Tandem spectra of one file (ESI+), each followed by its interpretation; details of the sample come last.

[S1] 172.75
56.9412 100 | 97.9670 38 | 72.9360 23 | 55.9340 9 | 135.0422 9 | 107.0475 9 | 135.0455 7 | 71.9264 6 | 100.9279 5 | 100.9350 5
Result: Likely inorganic or metal-containing ion. Confidence 0.80. Elutes at 0.8 min.

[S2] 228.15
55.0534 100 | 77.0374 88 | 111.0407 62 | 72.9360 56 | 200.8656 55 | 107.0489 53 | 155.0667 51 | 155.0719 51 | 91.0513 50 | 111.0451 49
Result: No formula scored well. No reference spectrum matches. Elutes at 0.8 min.

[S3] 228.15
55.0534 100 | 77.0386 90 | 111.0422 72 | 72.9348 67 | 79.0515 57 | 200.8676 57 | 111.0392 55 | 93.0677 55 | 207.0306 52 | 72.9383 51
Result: Fragments with one fitting formula: 77.0386 C6H5+. No formula scored well. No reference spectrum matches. Elutes at 0.8 min.

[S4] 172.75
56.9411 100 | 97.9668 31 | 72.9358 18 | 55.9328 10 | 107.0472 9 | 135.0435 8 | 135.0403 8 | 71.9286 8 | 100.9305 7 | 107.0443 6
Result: Likely inorganic or metal-containing ion. Confidence 0.80. Elutes at 0.7 min.

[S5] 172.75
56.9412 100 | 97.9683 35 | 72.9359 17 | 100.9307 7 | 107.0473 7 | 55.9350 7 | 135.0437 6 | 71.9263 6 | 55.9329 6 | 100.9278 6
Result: Likely inorganic or metal-containing ion. Confidence 0.80. Elutes at 0.8 min.

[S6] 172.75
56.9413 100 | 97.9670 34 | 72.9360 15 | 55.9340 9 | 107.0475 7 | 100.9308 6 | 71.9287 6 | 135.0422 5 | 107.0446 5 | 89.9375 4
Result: Likely inorganic or metal-containing ion. Confidence 0.80. Elutes at 0.7 min.

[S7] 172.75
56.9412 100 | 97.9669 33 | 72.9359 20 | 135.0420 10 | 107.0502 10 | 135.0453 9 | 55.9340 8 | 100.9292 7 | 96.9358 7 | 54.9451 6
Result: Likely inorganic or metal-containing ion. Confidence 0.80. Elutes at 0.8 min.

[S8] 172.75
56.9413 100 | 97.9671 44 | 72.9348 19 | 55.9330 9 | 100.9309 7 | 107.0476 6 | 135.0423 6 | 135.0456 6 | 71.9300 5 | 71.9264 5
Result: Likely inorganic or metal-containing ion. Confidence 0.80. Elutes at 0.6 min.

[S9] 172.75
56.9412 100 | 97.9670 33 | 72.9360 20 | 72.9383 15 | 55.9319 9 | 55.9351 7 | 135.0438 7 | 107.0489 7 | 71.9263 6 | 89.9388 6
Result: Likely inorganic or metal-containing ion. Confidence 0.80. Elutes at 0.8 min.

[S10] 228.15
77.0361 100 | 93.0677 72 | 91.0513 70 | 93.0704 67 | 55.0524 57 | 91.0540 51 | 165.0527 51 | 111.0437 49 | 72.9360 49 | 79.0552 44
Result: Fragments with one fitting formula: 91.0540 C7H7+. No formula scored well. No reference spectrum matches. Elutes at 0.7 min.

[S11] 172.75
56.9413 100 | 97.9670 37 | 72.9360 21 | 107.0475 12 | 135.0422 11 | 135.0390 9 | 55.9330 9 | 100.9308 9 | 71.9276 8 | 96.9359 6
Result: Likely inorganic or metal-containing ion. Confidence 0.80. Elutes at 0.8 min.

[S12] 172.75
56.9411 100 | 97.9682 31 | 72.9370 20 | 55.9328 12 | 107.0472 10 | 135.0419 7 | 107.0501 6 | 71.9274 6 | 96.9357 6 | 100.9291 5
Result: Likely inorganic or metal-containing ion. Confidence 0.80. Elutes at 0.7 min.

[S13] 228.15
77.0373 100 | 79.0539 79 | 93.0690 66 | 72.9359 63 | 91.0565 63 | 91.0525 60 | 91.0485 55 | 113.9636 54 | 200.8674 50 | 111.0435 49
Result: Fragments with one fitting formula: 79.0539 C6H7+. No formula scored well. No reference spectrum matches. Elutes at 0.8 min.

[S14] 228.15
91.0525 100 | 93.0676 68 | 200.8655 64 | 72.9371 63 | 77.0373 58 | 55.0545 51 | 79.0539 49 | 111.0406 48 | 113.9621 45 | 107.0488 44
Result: Fragments with one fitting formula: 79.0539 C6H7+, 55.0545 C4H7+. No formula scored well. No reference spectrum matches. Elutes at 0.7 min.

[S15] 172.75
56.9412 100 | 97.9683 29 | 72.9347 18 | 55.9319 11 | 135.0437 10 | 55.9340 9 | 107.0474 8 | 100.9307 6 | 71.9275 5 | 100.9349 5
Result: Likely inorganic or metal-containing ion. Confidence 0.80. Elutes at 0.7 min.

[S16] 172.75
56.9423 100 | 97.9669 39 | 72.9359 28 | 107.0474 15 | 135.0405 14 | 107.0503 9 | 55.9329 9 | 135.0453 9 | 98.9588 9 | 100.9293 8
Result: Likely inorganic or metal-containing ion. Confidence 0.80. Elutes at 0.7 min.

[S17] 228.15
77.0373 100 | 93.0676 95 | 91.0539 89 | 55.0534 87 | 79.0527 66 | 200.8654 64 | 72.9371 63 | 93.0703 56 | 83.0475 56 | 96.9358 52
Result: Fragments with one fitting formula: 93.0703 C7H9+, 91.0539 C7H7+. No formula scored well. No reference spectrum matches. Elutes at 0.7 min.

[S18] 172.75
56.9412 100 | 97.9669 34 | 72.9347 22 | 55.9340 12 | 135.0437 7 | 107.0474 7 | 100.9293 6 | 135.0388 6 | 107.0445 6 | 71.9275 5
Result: Likely inorganic or metal-containing ion. Confidence 0.80. Elutes at 0.6 min.

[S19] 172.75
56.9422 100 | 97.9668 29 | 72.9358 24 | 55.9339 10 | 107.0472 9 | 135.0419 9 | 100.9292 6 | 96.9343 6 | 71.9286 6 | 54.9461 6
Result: Likely inorganic or metal-containing ion. Confidence 0.80. Elutes at 0.6 min.

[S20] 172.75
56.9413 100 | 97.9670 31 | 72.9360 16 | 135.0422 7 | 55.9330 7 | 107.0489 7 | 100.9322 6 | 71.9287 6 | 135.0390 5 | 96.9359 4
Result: Likely inorganic or metal-containing ion. Confidence 0.80. Elutes at 0.7 min.

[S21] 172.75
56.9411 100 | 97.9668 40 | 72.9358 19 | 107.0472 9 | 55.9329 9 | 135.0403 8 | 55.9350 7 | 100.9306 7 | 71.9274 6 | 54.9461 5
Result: Likely inorganic or metal-containing ion. Confidence 0.80. Elutes at 0.6 min.

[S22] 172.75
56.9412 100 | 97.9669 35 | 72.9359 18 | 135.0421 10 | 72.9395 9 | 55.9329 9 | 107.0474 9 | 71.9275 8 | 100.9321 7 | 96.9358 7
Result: Likely inorganic or metal-containing ion. Confidence 0.80. Elutes at 0.7 min.

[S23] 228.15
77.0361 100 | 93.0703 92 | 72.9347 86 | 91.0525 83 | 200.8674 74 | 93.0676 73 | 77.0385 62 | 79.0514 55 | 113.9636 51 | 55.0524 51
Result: Fragments with one fitting formula: 93.0703 C7H9+, 77.0385 C6H5+. No formula scored well. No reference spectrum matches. Elutes at 0.7 min.

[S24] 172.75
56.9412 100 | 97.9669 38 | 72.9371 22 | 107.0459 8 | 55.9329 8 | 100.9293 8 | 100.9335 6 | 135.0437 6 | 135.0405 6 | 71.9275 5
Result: Likely inorganic or metal-containing ion. Confidence 0.80. Elutes at 0.6 min.

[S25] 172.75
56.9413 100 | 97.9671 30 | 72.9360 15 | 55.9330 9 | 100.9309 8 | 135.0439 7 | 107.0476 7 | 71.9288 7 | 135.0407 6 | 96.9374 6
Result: Likely inorganic or metal-containing ion. Confidence 0.80. Elutes at 0.7 min.

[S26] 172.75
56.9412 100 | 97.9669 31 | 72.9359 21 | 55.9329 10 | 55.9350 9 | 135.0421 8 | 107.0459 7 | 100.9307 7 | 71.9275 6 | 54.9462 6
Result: Likely inorganic or metal-containing ion. Confidence 0.80. Elutes at 0.6 min.

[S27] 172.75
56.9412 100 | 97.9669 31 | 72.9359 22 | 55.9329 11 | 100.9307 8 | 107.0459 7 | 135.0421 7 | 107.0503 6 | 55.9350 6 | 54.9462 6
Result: Likely inorganic or metal-containing ion. Confidence 0.80. Elutes at 0.7 min.

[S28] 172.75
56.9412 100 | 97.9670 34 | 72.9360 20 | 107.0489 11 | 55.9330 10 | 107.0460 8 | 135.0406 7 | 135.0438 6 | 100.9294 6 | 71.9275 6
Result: Likely inorganic or metal-containing ion. Confidence 0.80. Elutes at 0.8 min.

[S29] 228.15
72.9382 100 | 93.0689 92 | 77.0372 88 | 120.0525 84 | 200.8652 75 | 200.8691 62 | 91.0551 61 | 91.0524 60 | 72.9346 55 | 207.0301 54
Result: No formula scored well. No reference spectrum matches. Elutes at 0.7 min.

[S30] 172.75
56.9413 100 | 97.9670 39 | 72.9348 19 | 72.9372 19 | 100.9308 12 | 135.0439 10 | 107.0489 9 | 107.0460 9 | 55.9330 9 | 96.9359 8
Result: Likely inorganic or metal-containing ion. Confidence 0.80. Elutes at 0.8 min.

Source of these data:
Study organism: Water
Study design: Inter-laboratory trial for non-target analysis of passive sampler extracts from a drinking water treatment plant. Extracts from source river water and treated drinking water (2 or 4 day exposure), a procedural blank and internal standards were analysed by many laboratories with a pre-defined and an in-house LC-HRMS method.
Material: drinking water passive sampler extract
Method: in-house method, reversed-phase LC-HRMS
Tags: Network
MassIVE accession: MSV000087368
